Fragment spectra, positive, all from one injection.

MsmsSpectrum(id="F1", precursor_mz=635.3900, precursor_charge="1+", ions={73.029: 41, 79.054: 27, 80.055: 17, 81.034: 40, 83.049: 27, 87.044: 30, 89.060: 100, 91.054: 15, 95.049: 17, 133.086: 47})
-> Fragments with one fitting formula: 95.049 C6H7O+, 91.054 C7H7+, 89.060 C4H9O2+, 87.044 C4H7O2+, 83.049 C5H7O+, 81.034 C5H5O+, 79.054 C6H7+, 73.029 C3H5O2+. Possible markers: 91.054 (benzyl or tropylium), 89.060 (polyethylene glycol unit). Ranked ion formulas (unconfirmed): C34H55N2O9+ (score 0.24, explains 96%). RT = 4.6 min

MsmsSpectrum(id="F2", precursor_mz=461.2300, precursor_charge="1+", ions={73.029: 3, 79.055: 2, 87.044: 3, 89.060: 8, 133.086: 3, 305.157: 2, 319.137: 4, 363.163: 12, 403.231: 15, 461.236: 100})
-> Fragments with one fitting formula: 89.060 C4H9O2+, 87.044 C4H7O2+, 79.055 C6H7+, 73.029 C3H5O2+. Possible markers: 89.060 (polyethylene glycol unit). RT = 4.5 min

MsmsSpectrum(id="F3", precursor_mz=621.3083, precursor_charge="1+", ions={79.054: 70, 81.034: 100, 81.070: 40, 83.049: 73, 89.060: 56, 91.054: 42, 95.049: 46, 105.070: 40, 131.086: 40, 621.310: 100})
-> Fragments with one fitting formula: 131.086 C10H11+, 105.070 C8H9+, 95.049 C6H7O+, 91.054 C7H7+, 89.060 C4H9O2+, 83.049 C5H7O+, 81.070 C6H9+, 81.034 C5H5O+, 79.054 C6H7+. Possible markers: 91.054 (benzyl or tropylium), 89.060 (polyethylene glycol unit). Ranked ion formulas (unconfirmed): C24H49N2O16+ (score 0.13, explains 100%). RT = 4.1 min

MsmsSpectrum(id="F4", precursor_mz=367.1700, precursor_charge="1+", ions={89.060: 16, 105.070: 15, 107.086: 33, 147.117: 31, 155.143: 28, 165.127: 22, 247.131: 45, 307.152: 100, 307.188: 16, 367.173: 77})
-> Fragments with one fitting formula: 165.127 C11H17O+, 155.143 C10H19O+, 147.117 C11H15+, 107.086 C8H11+, 105.070 C8H9+, 89.060 C4H9O2+. Possible markers: 89.060 (polyethylene glycol unit). RT = 4.7 min

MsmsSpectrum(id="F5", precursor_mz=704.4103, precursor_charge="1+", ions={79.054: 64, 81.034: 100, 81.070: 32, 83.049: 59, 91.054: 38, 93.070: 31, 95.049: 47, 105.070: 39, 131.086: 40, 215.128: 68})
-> Fragments with one fitting formula: 131.086 C10H11+, 105.070 C8H9+, 95.049 C6H7O+, 93.070 C7H9+, 91.054 C7H7+, 83.049 C5H7O+, 81.070 C6H9+, 81.034 C5H5O+, 79.054 C6H7+. Possible markers: 91.054 (benzyl or tropylium). RT = 4.2 min

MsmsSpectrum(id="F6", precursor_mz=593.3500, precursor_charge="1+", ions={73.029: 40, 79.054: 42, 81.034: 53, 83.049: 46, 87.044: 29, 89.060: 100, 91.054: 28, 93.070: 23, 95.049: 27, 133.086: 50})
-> Fragments with one fitting formula: 95.049 C6H7O+, 93.070 C7H9+, 91.054 C7H7+, 89.060 C4H9O2+, 87.044 C4H7O2+, 83.049 C5H7O+, 81.034 C5H5O+, 79.054 C6H7+, 73.029 C3H5O2+. Possible markers: 91.054 (benzyl or tropylium), 89.060 (polyethylene glycol unit). RT = 4.3 min

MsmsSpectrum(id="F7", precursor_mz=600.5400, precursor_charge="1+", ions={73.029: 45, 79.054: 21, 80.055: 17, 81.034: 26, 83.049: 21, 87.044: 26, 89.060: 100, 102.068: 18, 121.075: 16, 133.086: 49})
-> Fragments with one fitting formula: 121.075 C7H9N2+, 89.060 C4H9O2+, 87.044 C4H7O2+, 83.049 C5H7O+, 81.034 C5H5O+, 79.054 C6H7+, 73.029 C3H5O2+. Possible markers: 89.060 (polyethylene glycol unit). RT = 4.5 min

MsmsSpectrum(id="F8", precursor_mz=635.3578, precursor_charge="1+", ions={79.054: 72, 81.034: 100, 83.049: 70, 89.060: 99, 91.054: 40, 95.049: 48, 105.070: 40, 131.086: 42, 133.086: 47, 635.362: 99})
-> Ranked ion formulas (unconfirmed): C38H51O8+ (score 0.74, explains 100%). Top candidate: [M+H]+ of C38H50O8. Under C38H51O8+: fragment formulas: 131.086 C10H11+, 105.070 C8H9+, 95.049 C6H7O+, 91.054 C7H7+, 83.049 C5H7O+, 81.034 C5H5O+, 79.054 C6H7+. RT = 4.3 min

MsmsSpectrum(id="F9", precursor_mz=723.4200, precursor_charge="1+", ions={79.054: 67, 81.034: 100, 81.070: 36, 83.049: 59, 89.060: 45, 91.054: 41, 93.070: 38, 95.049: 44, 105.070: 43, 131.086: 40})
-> Fragments with one fitting formula: 131.086 C10H11+, 105.070 C8H9+, 95.049 C6H7O+, 93.070 C7H9+, 91.054 C7H7+, 89.060 C4H9O2+, 83.049 C5H7O+, 81.070 C6H9+, 81.034 C5H5O+, 79.054 C6H7+. Possible markers: 91.054 (benzyl or tropylium), 89.060 (polyethylene glycol unit). Ranked ion formulas (unconfirmed): C32H67O15S+ (score 0.08, explains 100%). RT = 4.4 min

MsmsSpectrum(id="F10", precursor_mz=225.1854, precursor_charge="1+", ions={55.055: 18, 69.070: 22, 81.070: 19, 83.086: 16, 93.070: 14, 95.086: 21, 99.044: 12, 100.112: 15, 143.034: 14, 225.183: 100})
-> Fragments with one fitting formula: 99.044 C5H7O2+, 95.086 C7H11+, 93.070 C7H9+, 83.086 C6H11+, 81.070 C6H9+, 69.070 C5H9+, 55.055 C4H7+. RT = 4.8 min

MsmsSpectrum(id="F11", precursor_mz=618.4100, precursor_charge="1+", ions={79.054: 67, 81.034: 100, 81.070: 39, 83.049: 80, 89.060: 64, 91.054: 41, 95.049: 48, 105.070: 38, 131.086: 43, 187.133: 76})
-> Fragments with one fitting formula: 131.086 C10H11+, 105.070 C8H9+, 95.049 C6H7O+, 91.054 C7H7+, 89.060 C4H9O2+, 83.049 C5H7O+, 81.070 C6H9+, 81.034 C5H5O+, 79.054 C6H7+. Possible markers: 91.054 (benzyl or tropylium), 89.060 (polyethylene glycol unit). Ranked ion formulas (unconfirmed): C34H56N3O7+ (score 0.09, explains 100%). RT = 3.9 min

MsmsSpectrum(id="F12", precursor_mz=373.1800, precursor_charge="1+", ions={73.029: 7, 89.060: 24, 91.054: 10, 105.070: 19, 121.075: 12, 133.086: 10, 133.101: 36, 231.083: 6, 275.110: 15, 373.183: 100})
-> Fragments with one fitting formula: 105.070 C8H9+, 91.054 C7H7+, 89.060 C4H9O2+, 73.029 C3H5O2+. Possible markers: 91.054 (benzyl or tropylium), 89.060 (polyethylene glycol unit). RT = 4.4 min

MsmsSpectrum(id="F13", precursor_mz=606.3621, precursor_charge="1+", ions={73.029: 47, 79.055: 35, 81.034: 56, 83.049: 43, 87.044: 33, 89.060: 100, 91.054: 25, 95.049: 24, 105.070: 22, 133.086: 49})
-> Fragments with one fitting formula: 105.070 C8H9+, 95.049 C6H7O+, 91.054 C7H7+, 89.060 C4H9O2+, 87.044 C4H7O2+, 83.049 C5H7O+, 81.034 C5H5O+, 79.055 C6H7+, 73.029 C3H5O2+. Possible markers: 91.054 (benzyl or tropylium), 89.060 (polyethylene glycol unit). Ranked ion formulas (unconfirmed): C33H52NO9+ (score 0.22, explains 96%). RT = 4.4 min

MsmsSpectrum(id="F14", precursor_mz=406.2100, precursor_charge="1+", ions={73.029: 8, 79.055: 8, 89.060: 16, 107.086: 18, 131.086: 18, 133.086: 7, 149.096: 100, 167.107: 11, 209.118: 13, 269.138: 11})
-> Fragments with one fitting formula: 149.096 C10H13O+, 131.086 C10H11+, 107.086 C8H11+, 89.060 C4H9O2+, 79.055 C6H7+, 73.029 C3H5O2+. Possible markers: 89.060 (polyethylene glycol unit). RT = 4.3 min

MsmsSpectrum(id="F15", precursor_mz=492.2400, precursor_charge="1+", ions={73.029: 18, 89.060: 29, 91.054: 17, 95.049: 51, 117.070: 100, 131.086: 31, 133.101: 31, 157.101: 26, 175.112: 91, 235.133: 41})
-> Fragments with one fitting formula: 157.101 C12H13+, 131.086 C10H11+, 117.070 C9H9+, 95.049 C6H7O+, 91.054 C7H7+, 89.060 C4H9O2+, 73.029 C3H5O2+. Possible markers: 91.054 (benzyl or tropylium), 89.060 (polyethylene glycol unit). Ranked ion formulas (unconfirmed): C29H34NO6+ (score 0.10, explains 100%). RT = 4.5 min

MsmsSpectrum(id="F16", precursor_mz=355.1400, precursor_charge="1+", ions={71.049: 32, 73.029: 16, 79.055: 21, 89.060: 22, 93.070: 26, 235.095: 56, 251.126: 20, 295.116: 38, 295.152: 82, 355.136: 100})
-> Fragments with one fitting formula: 93.070 C7H9+, 89.060 C4H9O2+, 79.055 C6H7+, 73.029 C3H5O2+, 71.049 C4H7O+. Possible markers: 89.060 (polyethylene glycol unit). RT = 4.1 min

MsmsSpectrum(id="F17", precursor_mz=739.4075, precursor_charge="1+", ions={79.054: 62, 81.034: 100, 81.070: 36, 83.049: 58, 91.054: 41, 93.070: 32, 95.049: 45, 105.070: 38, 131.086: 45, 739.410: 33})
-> Fragments with one fitting formula: 131.086 C10H11+, 105.070 C8H9+, 95.049 C6H7O+, 93.070 C7H9+, 91.054 C7H7+, 83.049 C5H7O+, 81.070 C6H9+, 81.034 C5H5O+, 79.054 C6H7+. Possible markers: 91.054 (benzyl or tropylium). Ranked ion formulas (unconfirmed): C42H59O11+ (score 0.14, explains 100%). RT = 4.2 min

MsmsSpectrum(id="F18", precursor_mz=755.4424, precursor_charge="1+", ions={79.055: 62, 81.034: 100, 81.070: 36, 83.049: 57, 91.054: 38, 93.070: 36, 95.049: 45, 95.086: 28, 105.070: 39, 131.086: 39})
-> Tentative composition C34H68NaO16+. This ion alone may not settle the call. Estimated probability 0.51. RT = 4.7 min.
Peaks:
131.086: C10H11+
105.070: C8H9+
95.086: C7H11+
95.049: C6H7O+
93.070: C7H9+
91.054: C7H7+
83.049: C5H7O+
81.070: C6H9+
81.034: C5H5O+
79.055: C6H7+

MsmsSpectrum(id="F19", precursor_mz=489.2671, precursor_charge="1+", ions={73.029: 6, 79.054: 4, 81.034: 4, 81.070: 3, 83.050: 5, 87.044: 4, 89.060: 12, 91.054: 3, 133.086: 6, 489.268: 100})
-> Fragments with one fitting formula: 91.054 C7H7+, 89.060 C4H9O2+, 87.044 C4H7O2+, 83.050 C5H7O+, 81.070 C6H9+, 81.034 C5H5O+, 79.054 C6H7+, 73.029 C3H5O2+. Possible markers: 91.054 (benzyl or tropylium), 89.060 (polyethylene glycol unit). Ranked ion formulas (unconfirmed): C22H42NaO10+ (score 0.22, explains 89%). RT = 4.2 min

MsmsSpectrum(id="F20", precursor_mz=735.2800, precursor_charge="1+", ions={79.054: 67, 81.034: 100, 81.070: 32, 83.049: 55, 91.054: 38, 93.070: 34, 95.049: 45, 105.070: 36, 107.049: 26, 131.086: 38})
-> Fragments with one fitting formula: 131.086 C10H11+, 107.049 C7H7O+, 105.070 C8H9+, 95.049 C6H7O+, 93.070 C7H9+, 91.054 C7H7+, 83.049 C5H7O+, 81.070 C6H9+, 81.034 C5H5O+, 79.054 C6H7+. Possible markers: 91.054 (benzyl or tropylium). Ranked ion formulas (unconfirmed): C43H43O11+ (score 0.49, explains 100%). RT = 4.6 min

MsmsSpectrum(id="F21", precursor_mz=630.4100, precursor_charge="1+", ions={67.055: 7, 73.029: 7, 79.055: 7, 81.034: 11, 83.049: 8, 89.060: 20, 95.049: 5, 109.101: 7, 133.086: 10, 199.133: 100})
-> Fragments with one fitting formula: 109.101 C8H13+, 95.049 C6H7O+, 89.060 C4H9O2+, 83.049 C5H7O+, 81.034 C5H5O+, 79.055 C6H7+, 73.029 C3H5O2+, 67.055 C5H7+. Possible markers: 89.060 (polyethylene glycol unit). RT = 4.3 min

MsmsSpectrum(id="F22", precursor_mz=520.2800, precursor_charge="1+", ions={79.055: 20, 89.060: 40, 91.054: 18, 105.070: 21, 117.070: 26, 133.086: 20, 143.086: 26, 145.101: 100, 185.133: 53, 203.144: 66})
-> Fragments with one fitting formula: 145.101 C11H13+, 143.086 C11H11+, 117.070 C9H9+, 105.070 C8H9+, 91.054 C7H7+, 89.060 C4H9O2+, 79.055 C6H7+. Possible markers: 91.054 (benzyl or tropylium), 89.060 (polyethylene glycol unit). RT = 4.8 min

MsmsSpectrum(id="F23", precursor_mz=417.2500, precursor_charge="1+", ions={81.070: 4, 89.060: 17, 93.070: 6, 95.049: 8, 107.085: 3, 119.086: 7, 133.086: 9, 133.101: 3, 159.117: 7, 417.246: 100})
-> Fragments with one fitting formula: 159.117 C12H15+, 119.086 C9H11+, 107.085 C8H11+, 95.049 C6H7O+, 93.070 C7H9+, 89.060 C4H9O2+, 81.070 C6H9+. Possible markers: 89.060 (polyethylene glycol unit). Ranked ion formulas (unconfirmed): C21H37O8+ (score 0.22, explains 93%). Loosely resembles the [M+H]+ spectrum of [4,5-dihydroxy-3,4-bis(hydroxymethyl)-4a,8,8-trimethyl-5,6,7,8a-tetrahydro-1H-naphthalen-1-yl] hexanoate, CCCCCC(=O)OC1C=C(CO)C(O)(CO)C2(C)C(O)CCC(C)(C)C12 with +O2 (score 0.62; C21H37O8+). RT = 4.8 min

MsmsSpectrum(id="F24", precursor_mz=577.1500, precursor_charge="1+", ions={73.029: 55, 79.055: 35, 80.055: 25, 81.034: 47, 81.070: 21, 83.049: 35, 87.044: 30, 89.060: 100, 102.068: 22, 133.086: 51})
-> Fragments with one fitting formula: 89.060 C4H9O2+, 87.044 C4H7O2+, 83.049 C5H7O+, 81.070 C6H9+, 81.034 C5H5O+, 79.055 C6H7+, 73.029 C3H5O2+. Possible markers: 89.060 (polyethylene glycol unit). Ranked ion formulas (unconfirmed): C34H25O9+ (score 0.43, explains 95%). RT = 4.4 min

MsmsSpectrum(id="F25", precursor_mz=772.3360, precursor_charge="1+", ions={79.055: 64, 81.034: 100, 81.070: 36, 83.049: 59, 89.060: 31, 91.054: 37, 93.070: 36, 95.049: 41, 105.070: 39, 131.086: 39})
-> Fragments with one fitting formula: 131.086 C10H11+, 105.070 C8H9+, 95.049 C6H7O+, 93.070 C7H9+, 91.054 C7H7+, 89.060 C4H9O2+, 83.049 C5H7O+, 81.070 C6H9+, 81.034 C5H5O+, 79.055 C6H7+. Possible markers: 91.054 (benzyl or tropylium), 89.060 (polyethylene glycol unit). RT = 4.7 min

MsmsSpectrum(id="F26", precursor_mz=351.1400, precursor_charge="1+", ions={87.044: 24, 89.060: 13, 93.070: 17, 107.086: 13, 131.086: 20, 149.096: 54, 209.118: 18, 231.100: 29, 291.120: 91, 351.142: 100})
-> Tentative composition C16H24NaO7+. Estimated probability 0.51. RT = 4.1 min.
Peaks:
351.142: precursor
291.120: C14H20NaO5+
231.100: C12H16NaO3+
209.118: C12H17O3+
149.096: C10H13O+
131.086: C10H11+
107.086: C8H11+
93.070: C7H9+
89.060: C4H9O2+
87.044: C4H7O2+

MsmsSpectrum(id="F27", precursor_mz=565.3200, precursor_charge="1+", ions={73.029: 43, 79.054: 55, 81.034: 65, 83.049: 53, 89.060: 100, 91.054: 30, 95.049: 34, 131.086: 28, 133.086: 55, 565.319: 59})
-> Ranked ion formulas (unconfirmed): C27H49O12+ (score 0.70, explains 95%); C25H50NaO12+ (score 0.11, explains 100%); C31H49O7S+ (score 0.11, explains 100%). Top candidate: [M+H]+ of C27H48O12. Under C27H49O12+: assigned ions: 131.086 C10H11+, 95.049 C6H7O+, 91.054 C7H7+, 89.060 C4H9O2+, 83.049 C5H7O+, 81.034 C5H5O+, 79.054 C6H7+, 73.029 C3H5O2+. RT = 4.3 min

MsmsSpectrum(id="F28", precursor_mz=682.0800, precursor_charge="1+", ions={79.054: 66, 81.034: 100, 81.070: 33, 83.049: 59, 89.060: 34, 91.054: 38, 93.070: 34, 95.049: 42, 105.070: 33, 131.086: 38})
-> Fragments with one fitting formula: 131.086 C10H11+, 105.070 C8H9+, 95.049 C6H7O+, 93.070 C7H9+, 91.054 C7H7+, 89.060 C4H9O2+, 83.049 C5H7O+, 81.070 C6H9+, 81.034 C5H5O+, 79.054 C6H7+. Possible markers: 91.054 (benzyl or tropylium), 89.060 (polyethylene glycol unit). Ranked ion formulas (unconfirmed): C27H25NO18P+ (score 0.12, explains 100%). RT = 4.2 min

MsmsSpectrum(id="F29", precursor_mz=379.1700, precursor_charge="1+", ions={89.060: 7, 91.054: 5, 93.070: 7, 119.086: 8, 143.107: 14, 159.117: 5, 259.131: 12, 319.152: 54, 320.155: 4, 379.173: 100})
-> Fragments with one fitting formula: 159.117 C12H15+, 143.107 C8H15O2+, 119.086 C9H11+, 93.070 C7H9+, 91.054 C7H7+, 89.060 C4H9O2+. RT = 4.7 min

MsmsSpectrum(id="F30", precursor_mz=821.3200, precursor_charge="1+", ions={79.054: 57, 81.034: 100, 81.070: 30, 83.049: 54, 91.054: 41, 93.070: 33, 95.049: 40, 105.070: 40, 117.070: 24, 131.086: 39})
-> Fragments with one fitting formula: 131.086 C10H11+, 117.070 C9H9+, 105.070 C8H9+, 95.049 C6H7O+, 93.070 C7H9+, 91.054 C7H7+, 83.049 C5H7O+, 81.070 C6H9+, 81.034 C5H5O+, 79.054 C6H7+. Possible markers: 91.054 (benzyl or tropylium). RT = 4.7 min

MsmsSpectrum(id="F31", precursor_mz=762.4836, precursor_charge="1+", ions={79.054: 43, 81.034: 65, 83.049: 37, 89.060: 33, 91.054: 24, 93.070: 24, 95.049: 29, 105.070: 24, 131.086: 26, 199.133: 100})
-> Fragments with one fitting formula: 131.086 C10H11+, 105.070 C8H9+, 95.049 C6H7O+, 93.070 C7H9+, 91.054 C7H7+, 89.060 C4H9O2+, 83.049 C5H7O+, 81.034 C5H5O+, 79.054 C6H7+. Possible markers: 91.054 (benzyl or tropylium), 89.060 (polyethylene glycol unit). RT = 4.4 min

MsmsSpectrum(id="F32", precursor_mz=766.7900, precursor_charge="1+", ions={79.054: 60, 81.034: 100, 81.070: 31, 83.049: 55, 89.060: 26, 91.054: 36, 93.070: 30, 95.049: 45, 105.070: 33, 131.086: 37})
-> Fragments with one fitting formula: 131.086 C10H11+, 105.070 C8H9+, 95.049 C6H7O+, 93.070 C7H9+, 91.054 C7H7+, 89.060 C4H9O2+, 83.049 C5H7O+, 81.070 C6H9+, 81.034 C5H5O+, 79.054 C6H7+. Possible markers: 91.054 (benzyl or tropylium), 89.060 (polyethylene glycol unit). RT = 4.7 min

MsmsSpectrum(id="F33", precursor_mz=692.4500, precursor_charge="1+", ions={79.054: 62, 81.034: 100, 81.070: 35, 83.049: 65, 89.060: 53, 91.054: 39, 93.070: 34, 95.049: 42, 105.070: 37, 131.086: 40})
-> Ranked ion formulas (unconfirmed): C35H67NO10P+ (score 0.57, explains 100%). Under C35H67NO10P+: fragment formulas: 131.086 C10H11+, 105.070 C8H9+, 95.049 C6H7O+, 93.070 C7H9+, 91.054 C7H7+, 83.049 C5H7O+, 81.070 C6H9+, 81.034 C5H5O+, 79.054 C6H7+. RT = 4.6 min

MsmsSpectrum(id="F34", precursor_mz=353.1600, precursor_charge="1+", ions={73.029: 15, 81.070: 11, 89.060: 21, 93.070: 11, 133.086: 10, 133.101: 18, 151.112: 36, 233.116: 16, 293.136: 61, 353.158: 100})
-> Fragments with one fitting formula: 151.112 C10H15O+, 93.070 C7H9+, 89.060 C4H9O2+, 81.070 C6H9+, 73.029 C3H5O2+. Possible markers: 89.060 (polyethylene glycol unit). RT = 4.7 min

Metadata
Instrument: Q Exactive
Run type: blank
Method: C18 RP-UHPLC Q Exactive positive
Study: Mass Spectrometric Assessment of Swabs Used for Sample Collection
Keywords: Swab, metabolomics, GNPS, feces
